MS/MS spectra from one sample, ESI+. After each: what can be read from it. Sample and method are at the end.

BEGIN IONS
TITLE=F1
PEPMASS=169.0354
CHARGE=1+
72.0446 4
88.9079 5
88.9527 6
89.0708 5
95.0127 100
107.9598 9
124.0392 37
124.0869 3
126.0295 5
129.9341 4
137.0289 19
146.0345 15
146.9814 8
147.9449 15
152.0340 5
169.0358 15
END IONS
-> Ion formula probably C5H5N4O3+. This spectrum alone may not be enough to confirm it. RT 0.6 min.

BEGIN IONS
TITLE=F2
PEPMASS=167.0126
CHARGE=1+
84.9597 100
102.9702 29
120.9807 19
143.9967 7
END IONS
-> Likely inorganic or metal-containing ion. (p = 0.80). RT 1.2 min.

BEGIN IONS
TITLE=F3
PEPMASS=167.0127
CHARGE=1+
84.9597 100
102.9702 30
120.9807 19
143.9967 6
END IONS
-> Likely inorganic or metal-containing ion. (p = 0.80). RT 1.7 min.

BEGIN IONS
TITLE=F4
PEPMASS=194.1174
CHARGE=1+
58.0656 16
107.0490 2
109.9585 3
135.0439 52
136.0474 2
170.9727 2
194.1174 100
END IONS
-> Mass differences fit C3H9N to 135.0439. Ion C11H16NO2+, likely [M]+ of C11H16NO2; structure open. (p = 0.88). RT 4.3 min.
Candidates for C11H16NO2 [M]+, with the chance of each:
  (4-carboxyphenyl)methyl-trimethylazanium, C[N+](C)(C)Cc1ccc(C(=O)O)cc1: 0.56
  (3-carboxyphenyl)methyl-trimethylazanium, C[N+](C)(C)Cc1cccc(C(=O)O)c1: 0.06
  none of these: 0.38

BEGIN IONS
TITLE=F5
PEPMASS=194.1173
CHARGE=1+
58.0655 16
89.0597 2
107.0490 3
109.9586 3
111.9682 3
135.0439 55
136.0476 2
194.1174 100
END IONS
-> Mass differences fit C3H9N to 135.0439. Ion C11H16NO2+, likely [M]+ of C11H16NO2; structure open. (p = 0.88). RT 5.3 min.
Candidates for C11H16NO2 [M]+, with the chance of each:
  (4-carboxyphenyl)methyl-trimethylazanium, C[N+](C)(C)Cc1ccc(C(=O)O)cc1: 0.56
  (3-carboxyphenyl)methyl-trimethylazanium, C[N+](C)(C)Cc1cccc(C(=O)O)c1: 0.06
  none of these: 0.38

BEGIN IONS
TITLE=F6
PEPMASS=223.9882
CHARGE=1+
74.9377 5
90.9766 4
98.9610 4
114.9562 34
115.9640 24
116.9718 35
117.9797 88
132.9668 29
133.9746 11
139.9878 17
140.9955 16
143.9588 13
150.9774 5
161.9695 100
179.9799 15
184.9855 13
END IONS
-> Likely inorganic or metal-containing ion. (p = 0.80). RT 10.0 min.

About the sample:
Species: Homo sapiens
Acquired on: Q Exactive
Extract: 80% ethanol
Method: Kinetex 1.7 um C18
Dose: dilution factor 1
Material: serum (NIST SRM 1950)
Dataset: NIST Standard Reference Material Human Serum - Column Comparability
